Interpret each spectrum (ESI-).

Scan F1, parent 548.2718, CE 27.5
* m/z 59.0139 intensidad 95 C2H3O2-
* m/z 61.9884 intensidad 26
* m/z 69.0954 intensidad 15
* m/z 71.0139 intensidad 67 C3H3O2-
* m/z 73.0294 intensidad 15 C3H5O2-
* m/z 82.9544 intensidad 5
* m/z 85.0298 intensidad 9 C4H5O2-
* m/z 87.0089 intensidad 5 C3H3O3-
* m/z 89.0245 intensidad 94 C3H5O3-
* m/z 99.0089 intensidad 25 C4H3O3-
* m/z 101.0245 intensidad 46 C4H5O3-
* m/z 113.0246 intensidad 20 C5H5O3-
* m/z 119.0351 intensidad 9 C4H7O4-
* m/z 119.0506 intensidad 5 C8H7O-
* m/z 125.0249 intensidad 5 C6H5O3-
* m/z 131.0352 intensidad 30 C5H7O4-
* m/z 134.0375 intensidad 8
* m/z 134.0617 intensidad 5 C8H8NO-
* m/z 135.0456 intensidad 11 C8H7O2-
* m/z 147.0455 intensidad 7 C9H7O2-
* m/z 149.0457 intensidad 79 C5H9O5-
* m/z 161.0459 intensidad 4 C6H9O5-
* m/z 163.0398 intensidad 6 C9H7O3-
* m/z 179.0352 intensidad 4 C9H7O4-
* m/z 179.0566 intensidad 5 C6H11O6-
* m/z 190.0510 intensidad 8 C10H8NO3-
* m/z 191.0562 intensidad 21 C7H11O6-
* m/z 207.0304 intensidad 12 C10H7O5-
* m/z 251.0784 intensidad 8 C9H15O8-
* m/z 285.0406 intensidad 7 C15H9O6-
* m/z 293.0873 intensidad 5 C11H17O9-
* m/z 301.0349 intensidad 7 C15H9O7-
* m/z 337.1209 intensidad 6
* m/z 387.1094 intensidad 7
* m/z 505.2660 intensidad 100 C24H41O11-
* m/z 517.1838 intensidad 9
Call: Tentative composition C25H42NO12-. Confidence 0.78.

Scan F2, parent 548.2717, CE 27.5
* m/z 55.0189 intensidad 3
* m/z 57.0344 intensidad 4
* m/z 59.0139 intensidad 42 C2H3O2-
* m/z 61.9884 intensidad 3
* m/z 69.0347 intensidad 2
* m/z 71.0139 intensidad 39 C3H3O2-
* m/z 73.0295 intensidad 18 C3H5O2-
* m/z 75.0085 intensidad 2
* m/z 83.0139 intensidad 8 C4H3O2-
* m/z 85.0295 intensidad 17 C4H5O2-
* m/z 87.0091 intensidad 3
* m/z 89.0245 intensidad 20 C3H5O3-
* m/z 95.0141 intensidad 4 C5H3O2-
* m/z 97.0298 intensidad 3
* m/z 99.0089 intensidad 7 C4H3O3-
* m/z 101.0246 intensidad 34 C4H5O3-
* m/z 113.0247 intensidad 13 C5H5O3-
* m/z 119.0351 intensidad 4 C4H7O4-
* m/z 125.0244 intensidad 2
* m/z 131.0353 intensidad 2
* m/z 135.0459 intensidad 2
* m/z 149.0455 intensidad 6 C5H9O5-
* m/z 160.0399 intensidad 3
* m/z 161.0459 intensidad 10 C6H9O5-
* m/z 179.0563 intensidad 2
* m/z 191.0556 intensidad 3
* m/z 285.0378 intensidad 2
* m/z 335.7163 intensidad 2
* m/z 373.2234 intensidad 16 C19H33O7-
* m/z 387.2024 intensidad 10 C19H31O8-
* m/z 503.2491 intensidad 3
* m/z 505.2663 intensidad 100 C24H41O11-
* m/z 506.2718 intensidad 4
Call: Tentative composition C25H42NO12-. Confidence 0.78.

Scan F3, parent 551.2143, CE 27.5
* m/z 59.0139 intensidad 53 C2H3O2-
* m/z 61.9884 intensidad 5
* m/z 71.0139 intensidad 25 C3H3O2-
* m/z 73.0295 intensidad 6 C3H5O2-
* m/z 83.0138 intensidad 5 C4H3O2-
* m/z 85.0295 intensidad 10 C4H5O2-
* m/z 87.0087 intensidad 4
* m/z 89.0245 intensidad 12 C3H5O3-
* m/z 101.0245 intensidad 17 C4H5O3-
* m/z 113.0247 intensidad 7 C5H5O3-
* m/z 135.0453 intensidad 4 C8H7O2-
* m/z 150.0320 intensidad 3
* m/z 160.0173 intensidad 4
* m/z 161.0241 intensidad 6 C9H5O3-
* m/z 165.0555 intensidad 3
* m/z 245.1387 intensidad 5 C12H21O5-
* m/z 255.0304 intensidad 3
* m/z 285.0407 intensidad 6 C15H9O6-
* m/z 311.0924 intensidad 8 C18H15O5-
* m/z 312.1003 intensidad 3
* m/z 313.1073 intensidad 6 C18H17O5-
* m/z 341.1036 intensidad 6 C19H17O6-
* m/z 344.1252 intensidad 4
* m/z 345.1346 intensidad 4
* m/z 356.1276 intensidad 4
* m/z 359.1506 intensidad 5 C20H23O6-
* m/z 371.1483 intensidad 7
* m/z 377.0858 intensidad 5
* m/z 491.1562 intensidad 7 C24H27O11-
* m/z 503.1559 intensidad 13 C25H27O11-
* m/z 506.1784 intensidad 7
* m/z 518.1797 intensidad 13 C26H30O11-•
* m/z 521.2032 intensidad 84 C26H33O11-
* m/z 522.2051 intensidad 5
* m/z 533.2032 intensidad 100 C27H33O11-
* m/z 534.2081 intensidad 5
Call: [M-H]- of C27H36O12; a weak lead is COc1cc(C2Oc3c(OC)cc(CCCOC4OC(CO)C(O)C(O)C4O)cc3C2CO)cc(OC)c1O or something close to it. Confidence 0.51.
Ranked candidates for C27H36O12 [M-H]-: 0.26 COc1cc(C2Oc3c(OC)cc(CCCOC4OC(CO)C(O)C(O)C4O)cc3C2CO)cc(OC)c1O; 0.74 something else

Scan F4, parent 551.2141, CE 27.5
* m/z 59.0138 intensidad 6 C2H3O2-
* m/z 71.0139 intensidad 5 C3H3O2-
* m/z 73.0294 intensidad 2
* m/z 85.0297 intensidad 2
* m/z 87.0088 intensidad 3
* m/z 89.0245 intensidad 2
* m/z 101.0247 intensidad 3
* m/z 113.0247 intensidad 4
* m/z 121.0297 intensidad 4 C7H5O2-
* m/z 134.0374 intensidad 3
* m/z 137.0246 intensidad 2
* m/z 150.0327 intensidad 3
* m/z 161.0457 intensidad 2
* m/z 163.0400 intensidad 5 C9H7O3-
* m/z 165.0558 intensidad 4 C9H9O3-
* m/z 174.0328 intensidad 3
* m/z 175.0403 intensidad 13 C10H7O3-
* m/z 176.0476 intensidad 4
* m/z 180.0427 intensidad 5
* m/z 188.0489 intensidad 3
* m/z 189.0556 intensidad 7 C11H9O3-
* m/z 190.0637 intensidad 20 C11H10O3-•
* m/z 191.0716 intensidad 17 C11H11O3-
* m/z 193.0506 intensidad 10 C10H9O4-
* m/z 194.0586 intensidad 3
* m/z 195.0665 intensidad 2
* m/z 205.0870 intensidad 17 C12H13O3-
* m/z 207.0664 intensidad 5 C11H11O4-
* m/z 208.0742 intensidad 20 C11H12O4-•
* m/z 222.0905 intensidad 5
* m/z 285.0401 intensidad 2
* m/z 344.1252 intensidad 3
* m/z 359.1501 intensidad 100 C20H23O6-
* m/z 360.1537 intensidad 6
* m/z 389.1621 intensidad 4 C21H25O7-
* m/z 551.2061 intensidad 3
Call: [M-H]- of C27H36O12; a weak lead is COc1cc(CC2COC(c3cc(OC)c(OC4OC(CO)C(O)C(O)C4O)c(OC)c3)C2CO)ccc1O or something close to it. Confidence 0.51.

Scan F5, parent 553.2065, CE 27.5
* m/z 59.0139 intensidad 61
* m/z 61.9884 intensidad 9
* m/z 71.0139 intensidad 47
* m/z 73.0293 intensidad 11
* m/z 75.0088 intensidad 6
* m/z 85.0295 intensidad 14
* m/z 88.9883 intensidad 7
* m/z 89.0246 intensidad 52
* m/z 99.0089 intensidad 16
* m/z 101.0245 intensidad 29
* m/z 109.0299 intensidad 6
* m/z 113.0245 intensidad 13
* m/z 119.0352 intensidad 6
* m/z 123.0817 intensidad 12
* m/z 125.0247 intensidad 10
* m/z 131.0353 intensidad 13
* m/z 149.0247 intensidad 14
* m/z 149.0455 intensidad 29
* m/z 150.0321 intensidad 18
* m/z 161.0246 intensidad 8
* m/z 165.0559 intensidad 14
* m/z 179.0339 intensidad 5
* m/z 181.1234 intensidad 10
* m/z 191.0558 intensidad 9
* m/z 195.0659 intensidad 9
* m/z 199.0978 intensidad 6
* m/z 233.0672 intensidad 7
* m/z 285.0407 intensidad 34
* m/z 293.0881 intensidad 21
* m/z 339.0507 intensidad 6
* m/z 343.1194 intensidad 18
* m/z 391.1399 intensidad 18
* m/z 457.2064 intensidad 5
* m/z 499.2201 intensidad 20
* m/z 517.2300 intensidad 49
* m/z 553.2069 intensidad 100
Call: Precursor loses HCl to 517.2300. Fragments with one fitting formula: 125.0247 C6H5O3-, 123.0817 C8H11O-, 113.0245 C5H5O3-, 109.0299 C6H5O2-, 101.0245 C4H5O3-, 99.0089 C4H3O3-, 89.0246 C3H5O3-, 85.0295 C4H5O2-, 75.0088 C2H3O3-, 73.0293 C3H5O2-, 71.0139 C3H3O2-, 59.0139 C2H3O2-. Possible markers: 113.0245 (hexuronic acid or hexose fragment), 89.0246 (lactate).

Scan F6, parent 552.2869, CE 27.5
* m/z 59.0138 intensidad 4
* m/z 61.9884 intensidad 3
* m/z 78.9591 intensidad 28
* m/z 152.9961 intensidad 4
* m/z 168.0432 intensidad 5
* m/z 224.0699 intensidad 10
* m/z 242.0806 intensidad 5
* m/z 253.2177 intensidad 7 C16H29O2-
* m/z 277.2175 intensidad 100 C18H29O2-
* m/z 278.2211 intensidad 4
* m/z 478.2925 intensidad 2
* m/z 502.2944 intensidad 87
* m/z 503.2997 intensidad 4
Call: Tentatively the lipid LPC 18:3 (C26H48NO7P, [M+Cl]-). Confidence 0.60.

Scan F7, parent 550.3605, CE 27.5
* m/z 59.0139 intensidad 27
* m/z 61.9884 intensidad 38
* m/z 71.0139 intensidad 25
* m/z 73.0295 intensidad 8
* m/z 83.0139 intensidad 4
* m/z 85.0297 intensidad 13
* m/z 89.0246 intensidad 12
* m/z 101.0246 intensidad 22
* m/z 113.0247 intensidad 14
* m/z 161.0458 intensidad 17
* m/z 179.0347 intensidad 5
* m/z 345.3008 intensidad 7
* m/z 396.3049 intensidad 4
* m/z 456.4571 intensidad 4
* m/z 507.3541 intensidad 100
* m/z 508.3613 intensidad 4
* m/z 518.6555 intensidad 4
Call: Precursor loses HNCO to 507.3541. Ranked ion formulas (unconfirmed): C27H52NO10- (90% of fragment height). If C27H52NO10-: fragment formulas: 507.3541 C26H51O9-, 345.3008 C20H41O4-, 179.0347 C9H7O4-, 161.0458 C6H9O5-, 113.0247 C5H5O3-, 101.0246 C4H5O3-, 89.0246 C3H5O3-, 85.0297 C4H5O2-, 83.0139 C4H3O2-, 73.0295 C3H5O2-, 71.0139 C3H3O2-, 59.0139 C2H3O2-.

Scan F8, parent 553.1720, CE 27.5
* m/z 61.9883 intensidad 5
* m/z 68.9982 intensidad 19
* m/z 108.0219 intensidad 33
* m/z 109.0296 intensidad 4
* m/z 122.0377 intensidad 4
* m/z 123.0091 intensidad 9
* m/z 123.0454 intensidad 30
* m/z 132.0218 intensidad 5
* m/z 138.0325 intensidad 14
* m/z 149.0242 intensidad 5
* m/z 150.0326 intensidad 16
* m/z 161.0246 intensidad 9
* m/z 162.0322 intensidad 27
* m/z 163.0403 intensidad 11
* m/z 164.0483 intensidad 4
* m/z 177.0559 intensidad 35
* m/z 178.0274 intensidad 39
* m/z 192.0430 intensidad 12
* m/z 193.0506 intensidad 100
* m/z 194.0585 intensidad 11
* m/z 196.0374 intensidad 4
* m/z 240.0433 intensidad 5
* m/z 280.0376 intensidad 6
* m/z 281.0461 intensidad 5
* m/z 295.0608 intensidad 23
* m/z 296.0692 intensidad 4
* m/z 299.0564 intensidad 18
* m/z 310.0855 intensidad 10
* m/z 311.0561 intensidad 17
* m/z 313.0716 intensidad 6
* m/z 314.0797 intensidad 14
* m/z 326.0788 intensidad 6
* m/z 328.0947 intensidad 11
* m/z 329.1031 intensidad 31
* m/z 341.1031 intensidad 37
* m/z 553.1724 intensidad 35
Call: Ranked ion formulas (unconfirmed): C29H29O11- (100% of fragment height). If right, neutral C29H30O11, [M-H]-. If C29H29O11-: fragment formulas: 341.1031 C19H17O6-, 329.1031 C18H17O6-, 313.0716 C17H13O6-, 311.0561 C17H11O6-, 299.0564 C16H11O6-, 295.0608 C17H11O5-, 281.0461 C16H9O5-, 193.0506 C10H9O4-, 177.0559 C10H9O3-, 163.0403 C9H7O3-, 161.0246 C9H5O3-, 149.0242 C8H5O3-, 123.0454 C7H7O2-, 109.0296 C6H5O2-, 68.9982 C3HO2-.

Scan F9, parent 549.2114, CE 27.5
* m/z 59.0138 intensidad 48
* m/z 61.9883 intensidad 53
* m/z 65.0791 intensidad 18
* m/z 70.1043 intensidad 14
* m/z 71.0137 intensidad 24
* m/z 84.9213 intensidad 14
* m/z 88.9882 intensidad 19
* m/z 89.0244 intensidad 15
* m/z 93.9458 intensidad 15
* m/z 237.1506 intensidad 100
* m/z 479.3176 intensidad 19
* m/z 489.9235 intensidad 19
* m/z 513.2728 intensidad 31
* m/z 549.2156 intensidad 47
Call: Fragments with one fitting formula: 89.0244 C3H5O3-, 71.0137 C3H3O2-, 59.0138 C2H3O2-. Possible markers: 89.0244 (lactate).

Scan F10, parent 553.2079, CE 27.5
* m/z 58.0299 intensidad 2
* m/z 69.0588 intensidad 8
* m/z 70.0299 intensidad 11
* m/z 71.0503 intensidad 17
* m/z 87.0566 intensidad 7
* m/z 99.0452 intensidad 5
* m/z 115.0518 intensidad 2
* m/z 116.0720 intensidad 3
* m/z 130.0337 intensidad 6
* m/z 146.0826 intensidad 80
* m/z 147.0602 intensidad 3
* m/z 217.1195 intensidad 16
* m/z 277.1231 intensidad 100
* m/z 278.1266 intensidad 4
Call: Fragments with one fitting formula: 146.0826 C6H12NO3-, 99.0452 C5H7O2-, 87.0566 C3H7N2O-, 71.0503 C4H7O-, 70.0299 C3H4NO-.

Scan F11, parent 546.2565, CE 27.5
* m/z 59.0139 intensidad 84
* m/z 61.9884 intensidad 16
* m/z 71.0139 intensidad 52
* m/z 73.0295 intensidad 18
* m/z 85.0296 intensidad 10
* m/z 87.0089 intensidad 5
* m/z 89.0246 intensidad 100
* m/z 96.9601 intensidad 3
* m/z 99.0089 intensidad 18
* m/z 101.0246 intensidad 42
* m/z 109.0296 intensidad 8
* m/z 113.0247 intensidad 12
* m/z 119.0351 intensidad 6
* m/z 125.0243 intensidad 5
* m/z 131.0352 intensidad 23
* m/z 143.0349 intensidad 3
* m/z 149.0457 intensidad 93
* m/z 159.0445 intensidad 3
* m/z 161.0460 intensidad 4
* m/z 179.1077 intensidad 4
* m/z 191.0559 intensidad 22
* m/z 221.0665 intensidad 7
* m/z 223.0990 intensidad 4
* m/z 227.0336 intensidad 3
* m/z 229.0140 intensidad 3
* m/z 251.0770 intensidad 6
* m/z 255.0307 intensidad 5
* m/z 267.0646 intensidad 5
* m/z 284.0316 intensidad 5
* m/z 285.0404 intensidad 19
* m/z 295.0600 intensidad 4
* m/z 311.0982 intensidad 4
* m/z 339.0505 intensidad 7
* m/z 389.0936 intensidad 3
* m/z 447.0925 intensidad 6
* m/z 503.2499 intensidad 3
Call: Ranked ion formulas (unconfirmed): C25H40NO12- (92% of fragment height); C26H44NO7S2- (92% of fragment height). If C25H40NO12-: fragment formulas: 285.0404 C15H9O6-, 251.0770 C9H15O8-, 221.0665 C8H13O7-, 191.0559 C7H11O6-, 179.1077 C11H15O2-, 149.0457 C5H9O5-, 131.0352 C5H7O4-, 125.0243 C6H5O3-, 119.0351 C4H7O4-, 113.0247 C5H5O3-, 109.0296 C6H5O2-, 101.0246 C4H5O3-, 99.0089 C4H3O3-, 89.0246 C3H5O3-, 87.0089 C3H3O3-, 85.0296 C4H5O2-, 73.0295 C3H5O2-, 71.0139 C3H3O2-, 59.0139 C2H3O2-.

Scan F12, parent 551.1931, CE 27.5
* m/z 59.0139 intensidad 24 C2H3O2-
* m/z 61.9884 intensidad 34
* m/z 107.0505 intensidad 19 C7H7O-
* m/z 108.0219 intensidad 20 C6H4O2-•
* m/z 134.0376 intensidad 14 C8H6O2-•
* m/z 135.0452 intensidad 58 C8H7O2-
* m/z 139.0405 intensidad 12 C7H7O3-
* m/z 146.0375 intensidad 42 C9H6O2-•
* m/z 152.0114 intensidad 12 C7H4O4-•
* m/z 161.0246 intensidad 12 C9H5O3-
* m/z 161.0605 intensidad 12 C10H9O2-
* m/z 164.0476 intensidad 26 C9H8O3-•
* m/z 165.0563 intensidad 29 C9H9O3-
* m/z 175.0399 intensidad 17 C10H7O3-
* m/z 179.0717 intensidad 73 C10H11O3-
* m/z 243.0664 intensidad 100 C14H11O4-
* m/z 267.0663 intensidad 14 C16H11O4-
* m/z 283.0619 intensidad 11 C16H11O5-
* m/z 295.0616 intensidad 20 C17H11O5-
* m/z 311.0561 intensidad 13 C17H11O6-
* m/z 321.0770 intensidad 11 C19H13O5-
* m/z 325.0721 intensidad 17 C18H13O6-
* m/z 326.0801 intensidad 24 C18H14O6-•
* m/z 339.0869 intensidad 20 C19H15O6-
* m/z 340.0956 intensidad 19 C19H16O6-•
* m/z 341.1034 intensidad 77 C19H17O6-
* m/z 342.1091 intensidad 12
* m/z 343.1189 intensidad 12 C19H19O6-
* m/z 353.1030 intensidad 43 C20H17O6-
* m/z 354.1102 intensidad 13 C20H18O6-•
* m/z 355.1182 intensidad 28 C20H19O6-
* m/z 367.1175 intensidad 15 C21H19O6-
* m/z 473.1602 intensidad 11 C28H25O7-
* m/z 503.1728 intensidad 16 C29H27O8-
* m/z 521.1821 intensidad 12 C29H29O9-
* m/z 551.1864 intensidad 23 C30H31O10- (precursor)
Call: Tentative composition C30H31O10-. Confidence 0.61.

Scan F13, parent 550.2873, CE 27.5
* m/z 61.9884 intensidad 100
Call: Ranked ion formulas (unconfirmed): C25H44NO12- (70% of fragment height).

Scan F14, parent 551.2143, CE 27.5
* m/z 59.0138 intensidad 13 C2H3O2-
* m/z 61.9884 intensidad 2
* m/z 71.0139 intensidad 8 C3H3O2-
* m/z 73.0296 intensidad 3
* m/z 89.0245 intensidad 10 C3H5O3-
* m/z 101.0245 intensidad 5 C4H5O3-
* m/z 121.0298 intensidad 3
* m/z 131.0353 intensidad 2
* m/z 149.0456 intensidad 7 C5H9O5-
* m/z 150.0325 intensidad 3
* m/z 161.0247 intensidad 3
* m/z 163.0404 intensidad 5 C9H7O3-
* m/z 165.0556 intensidad 3
* m/z 174.0323 intensidad 3
* m/z 175.0401 intensidad 13 C10H7O3-
* m/z 176.0481 intensidad 3
* m/z 177.0559 intensidad 3
* m/z 180.0431 intensidad 4
* m/z 188.0478 intensidad 3
* m/z 189.0557 intensidad 6 C11H9O3-
* m/z 190.0638 intensidad 18 C11H10O3-•
* m/z 191.0561 intensidad 2
* m/z 191.0714 intensidad 14 C11H11O3-
* m/z 193.0508 intensidad 7 C10H9O4-
* m/z 194.0587 intensidad 3
* m/z 195.0664 intensidad 2
* m/z 205.0868 intensidad 15 C12H13O3-
* m/z 207.0665 intensidad 4
* m/z 208.0743 intensidad 20 C11H12O4-•
* m/z 222.0898 intensidad 6
* m/z 341.1031 intensidad 2
* m/z 344.1267 intensidad 4
* m/z 359.1502 intensidad 100 C20H23O6-
* m/z 360.1531 intensidad 5
* m/z 389.1676 intensidad 2
* m/z 505.2659 intensidad 8
Call: [M-H]- of C27H36O12; a weak lead is COc1cc(CC2COC(c3cc(OC)c(OC4OC(CO)C(O)C(O)C4O)c(OC)c3)C2CO)ccc1O or something close to it. Confidence 0.50.

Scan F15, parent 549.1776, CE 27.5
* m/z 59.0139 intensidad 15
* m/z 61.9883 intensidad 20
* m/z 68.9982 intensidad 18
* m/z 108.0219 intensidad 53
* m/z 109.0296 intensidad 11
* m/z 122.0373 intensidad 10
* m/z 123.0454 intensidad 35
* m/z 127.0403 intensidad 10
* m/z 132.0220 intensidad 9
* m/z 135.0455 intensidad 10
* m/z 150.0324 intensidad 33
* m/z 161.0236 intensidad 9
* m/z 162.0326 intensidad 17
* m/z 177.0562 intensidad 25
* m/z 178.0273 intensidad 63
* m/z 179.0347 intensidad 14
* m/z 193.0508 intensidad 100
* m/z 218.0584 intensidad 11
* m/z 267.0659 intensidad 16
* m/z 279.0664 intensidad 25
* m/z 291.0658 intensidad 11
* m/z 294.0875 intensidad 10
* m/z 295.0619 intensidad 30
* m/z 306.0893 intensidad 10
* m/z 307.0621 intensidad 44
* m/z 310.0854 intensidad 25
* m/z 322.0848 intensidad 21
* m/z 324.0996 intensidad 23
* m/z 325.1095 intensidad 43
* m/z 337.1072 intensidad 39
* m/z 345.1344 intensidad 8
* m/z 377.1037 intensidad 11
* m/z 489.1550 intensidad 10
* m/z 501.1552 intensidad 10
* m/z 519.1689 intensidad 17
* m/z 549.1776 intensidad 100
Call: Precursor loses CH2O to 519.1689. Ranked ion formulas (unconfirmed): C30H29O10- (96% of fragment height). If C30H29O10-: peaks explained: 519.1689 C29H27O9-, 501.1552 C29H25O8-, 489.1550 C28H25O8-, 377.1037 C22H17O6-, 345.1344 C19H21O6-, 337.1072 C20H17O5-, 325.1095 C19H17O5-, 307.0621 C18H11O5-, 295.0619 C17H11O5-, 291.0658 C18H11O4-, 279.0664 C17H11O4-, 267.0659 C16H11O4-, 193.0508 C10H9O4-, 179.0347 C9H7O4-, 177.0562 C10H9O3-, 135.0455 C8H7O2-, 127.0403 C6H7O3-, 123.0454 C7H7O2-, 109.0296 C6H5O2-, 68.9982 C3HO2-, 59.0139 C2H3O2-.

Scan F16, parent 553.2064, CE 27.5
* m/z 59.0138 intensidad 52 C2H3O2-
* m/z 61.9884 intensidad 14
* m/z 71.0139 intensidad 44 C3H3O2-
* m/z 73.0295 intensidad 13 C3H5O2-
* m/z 75.0088 intensidad 4 C2H3O3-
* m/z 83.0144 intensidad 6 C4H3O2-
* m/z 85.0299 intensidad 16 C4H5O2-
* m/z 87.0089 intensidad 7 C3H3O3-
* m/z 88.9883 intensidad 6 C2HO4-
* m/z 89.0246 intensidad 52 C3H5O3-
* m/z 99.0090 intensidad 11 C4H3O3-
* m/z 101.0246 intensidad 34 C4H5O3-
* m/z 109.0298 intensidad 7 C6H5O2-
* m/z 113.0246 intensidad 21 C5H5O3-
* m/z 119.0354 intensidad 8 C4H7O4-
* m/z 125.0254 intensidad 4 C6H5O3-
* m/z 131.0351 intensidad 8 C5H7O4-
* m/z 133.0296 intensidad 6 C8H5O2-
* m/z 135.0454 intensidad 11 C8H7O2-
* m/z 149.0456 intensidad 38 C5H9O5-
* m/z 150.0326 intensidad 9 C8H6O3-•
* m/z 155.1081 intensidad 6 C9H15O2-
* m/z 161.0246 intensidad 35 C9H5O3-
* m/z 161.0456 intensidad 7 C6H9O5-
* m/z 179.0358 intensidad 6 C9H7O4-
* m/z 191.0569 intensidad 8 C7H11O6-
* m/z 229.0490 intensidad 6 C7H14ClO6-
* m/z 251.0773 intensidad 7 C9H15O8-
* m/z 285.0399 intensidad 13
* m/z 301.0352 intensidad 9 C15H9O7-
* m/z 337.0554 intensidad 4 C9H18ClO11-
* m/z 375.2405 intensidad 4 C19H35O7-
* m/z 507.2804 intensidad 47
* m/z 507.3490 intensidad 5
* m/z 517.2292 intensidad 42 C24H37O12-
* m/z 553.2053 intensidad 100 C24H38ClO12- (precursor)
Call: Tentative composition C24H38ClO12-. Confidence 0.77.

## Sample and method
Study organism: Clematis chinensis
Instrument: Q Exactive
Title: Reference metabolome of Clematis chinensis, several tissues, redundant spectra removed
